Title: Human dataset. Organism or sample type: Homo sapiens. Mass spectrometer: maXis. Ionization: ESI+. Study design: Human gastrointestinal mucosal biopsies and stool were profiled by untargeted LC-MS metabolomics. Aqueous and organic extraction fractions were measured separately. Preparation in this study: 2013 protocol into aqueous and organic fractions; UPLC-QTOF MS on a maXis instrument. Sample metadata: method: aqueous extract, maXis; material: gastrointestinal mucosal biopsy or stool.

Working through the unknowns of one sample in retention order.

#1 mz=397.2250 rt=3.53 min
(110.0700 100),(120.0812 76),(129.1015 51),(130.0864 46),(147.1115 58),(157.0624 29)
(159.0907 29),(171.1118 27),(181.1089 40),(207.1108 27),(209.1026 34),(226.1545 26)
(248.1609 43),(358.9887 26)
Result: Formula candidates: C19H33N4O3S+ 0.18.

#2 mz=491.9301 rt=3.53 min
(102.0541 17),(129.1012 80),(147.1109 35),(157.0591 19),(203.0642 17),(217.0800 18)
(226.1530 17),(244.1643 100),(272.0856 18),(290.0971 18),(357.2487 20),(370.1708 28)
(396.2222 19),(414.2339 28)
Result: Small ions: 147.1109 C6H15N2O2+, 102.0541 C4H8NO2+.

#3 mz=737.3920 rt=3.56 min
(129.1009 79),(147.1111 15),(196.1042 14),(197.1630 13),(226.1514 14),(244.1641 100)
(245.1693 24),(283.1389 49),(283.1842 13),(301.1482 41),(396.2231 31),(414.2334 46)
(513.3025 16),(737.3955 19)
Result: Small ions: 147.1111 C6H15N2O2+.

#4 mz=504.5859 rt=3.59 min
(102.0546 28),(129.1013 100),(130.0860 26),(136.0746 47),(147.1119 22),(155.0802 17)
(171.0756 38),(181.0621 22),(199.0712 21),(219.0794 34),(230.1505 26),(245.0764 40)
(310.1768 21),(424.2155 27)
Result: Small ions: 102.0546 C4H8NO2+.

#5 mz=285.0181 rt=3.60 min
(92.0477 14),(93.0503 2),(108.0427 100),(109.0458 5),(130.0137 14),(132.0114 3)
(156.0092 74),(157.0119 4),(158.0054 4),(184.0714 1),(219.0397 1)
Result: Likely Sulfachloropyridazine, Nc1ccc(S(=O)(=O)Nc2ccc(Cl)nn2)cc1 (C10H9ClN4O2S, [M+H]+). Likely class: Benzene and substituted derivatives.
Peak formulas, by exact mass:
- 92.0477 C6H6N+ from *c1ccc(N)cc1
Candidates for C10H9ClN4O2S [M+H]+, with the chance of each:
- Sulfachloropyridazine, Nc1ccc(S(=O)(=O)Nc2ccc(Cl)nn2)cc1 0.78
- Sulfaclozine, Nc1ccc(S(=O)(=O)Nc2cncc(Cl)n2)cc1 0.04
- not listed 0.18

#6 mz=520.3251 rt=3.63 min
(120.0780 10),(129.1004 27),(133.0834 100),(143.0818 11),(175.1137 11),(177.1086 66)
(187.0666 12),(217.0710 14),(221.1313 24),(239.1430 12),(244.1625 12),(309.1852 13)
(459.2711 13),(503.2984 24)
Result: Neutral losses: NH3 to 503.2984.

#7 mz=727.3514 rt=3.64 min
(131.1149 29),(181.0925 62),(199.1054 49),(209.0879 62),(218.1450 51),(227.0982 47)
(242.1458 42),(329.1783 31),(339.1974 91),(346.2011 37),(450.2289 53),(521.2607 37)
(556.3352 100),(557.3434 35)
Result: No annotation.

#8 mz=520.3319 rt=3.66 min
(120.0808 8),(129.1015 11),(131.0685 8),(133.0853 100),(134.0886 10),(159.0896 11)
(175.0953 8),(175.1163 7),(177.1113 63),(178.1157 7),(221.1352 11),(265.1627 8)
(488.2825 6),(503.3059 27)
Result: Likely undecaethylene glycol, OCCOCCOCCOCCOCCOCCOCCOCCOCCOCCOCCO (C22H46O12, [M+NH4]+). This scan alone may not settle the call.
Peak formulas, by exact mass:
- 503.3059 C22H47O12+
- 265.1627 C12H25O6+ from *CCOCCOCCOCCOCCOCCO
- 177.1113 C8H17O4+ from *CCOCCOCCOCCO
- 175.0953 C8H15O4+
- 133.0853 C6H13O3+ from *CCOCCOCCO
- 131.0685 C6H11O3+
Candidates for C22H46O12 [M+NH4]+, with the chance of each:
- undecaethylene glycol, OCCOCCOCCOCCOCCOCCOCCOCCOCCOCCOCCO 0.76
- not listed 0.24

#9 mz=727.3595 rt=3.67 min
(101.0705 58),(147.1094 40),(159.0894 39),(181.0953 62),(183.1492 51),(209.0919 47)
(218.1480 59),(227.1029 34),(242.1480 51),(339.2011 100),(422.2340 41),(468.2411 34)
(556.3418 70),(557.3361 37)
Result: Small ions: 101.0705 C4H9N2O+.

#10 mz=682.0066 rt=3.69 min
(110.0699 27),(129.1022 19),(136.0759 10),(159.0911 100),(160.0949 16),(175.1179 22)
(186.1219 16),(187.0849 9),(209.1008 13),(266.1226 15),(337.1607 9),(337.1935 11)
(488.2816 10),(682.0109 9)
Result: Unknown.

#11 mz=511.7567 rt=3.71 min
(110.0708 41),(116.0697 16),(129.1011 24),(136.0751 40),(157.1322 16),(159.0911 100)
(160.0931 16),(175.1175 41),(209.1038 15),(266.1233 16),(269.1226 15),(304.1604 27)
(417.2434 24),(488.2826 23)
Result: Small ions: 116.0697 C5H10NO2+.

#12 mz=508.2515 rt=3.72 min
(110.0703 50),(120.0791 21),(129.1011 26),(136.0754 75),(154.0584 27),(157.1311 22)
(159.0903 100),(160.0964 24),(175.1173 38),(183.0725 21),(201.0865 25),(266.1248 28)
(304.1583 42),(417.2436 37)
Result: Unassigned.

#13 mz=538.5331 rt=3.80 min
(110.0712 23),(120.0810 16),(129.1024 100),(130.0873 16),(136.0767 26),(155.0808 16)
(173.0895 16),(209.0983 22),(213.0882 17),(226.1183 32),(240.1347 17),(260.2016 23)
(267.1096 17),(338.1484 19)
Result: Small ions: 130.0873 C6H12NO2+.

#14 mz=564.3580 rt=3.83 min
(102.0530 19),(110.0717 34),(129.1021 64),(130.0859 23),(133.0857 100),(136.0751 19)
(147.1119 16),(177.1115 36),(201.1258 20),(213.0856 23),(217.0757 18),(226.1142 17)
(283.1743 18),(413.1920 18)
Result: Ion formula probably C24H54NO13+.

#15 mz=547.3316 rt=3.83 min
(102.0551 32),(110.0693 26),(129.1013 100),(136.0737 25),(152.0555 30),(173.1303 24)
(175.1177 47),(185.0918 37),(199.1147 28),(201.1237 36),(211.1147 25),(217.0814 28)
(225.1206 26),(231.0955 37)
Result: Small ions: 102.0551 C4H8NO2+.
